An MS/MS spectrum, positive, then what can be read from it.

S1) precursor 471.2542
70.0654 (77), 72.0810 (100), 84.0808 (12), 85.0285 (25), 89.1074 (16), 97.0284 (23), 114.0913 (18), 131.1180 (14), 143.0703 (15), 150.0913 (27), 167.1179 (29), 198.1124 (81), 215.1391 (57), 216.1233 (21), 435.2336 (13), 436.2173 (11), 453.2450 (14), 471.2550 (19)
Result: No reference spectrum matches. Tentative formulas, best first: C19H39N2O11+ (score 0.70, explains 100%); C20H35N6O7+ (score 0.08, explains 100%). Top candidate: [M+H]+ of C19H38N2O11. Assuming C19H39N2O11+: fragment formulas: 453.2450 C19H37N2O10+, 436.2173 C19H34NO10+, 435.2336 C19H35N2O9+, 216.1233 C10H18NO4+, 215.1391 C10H19N2O3+, 198.1124 C10H16NO3+, 167.1179 C9H15N2O+, 150.0913 C9H12NO+, 143.0703 C7H11O3+, 131.1180 C6H15N2O+, 114.0913 C6H12NO+, 97.0284 C5H5O2+, 89.1074 C4H13N2+, 85.0285 C4H5O2+, 84.0808 C5H10N+, 72.0810 C4H10N+, 70.0654 C4H8N+. Precursor loses H2O to 453.2450, H2O + NH3 to 436.2173, 2 H2O to 435.2336. Retention time: 22 s.

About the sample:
Organism or sample type: Homo sapiens
Acquired on: Q Exactive
Study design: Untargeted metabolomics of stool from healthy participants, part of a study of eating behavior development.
Method: C18 RP-UHPLC, Q Exactive, positive mode
Material: stool
Extract: ethanol-water (9:1)
Clinical group: healthy
Title: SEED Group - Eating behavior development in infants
Tags: Metabolomics
MassIVE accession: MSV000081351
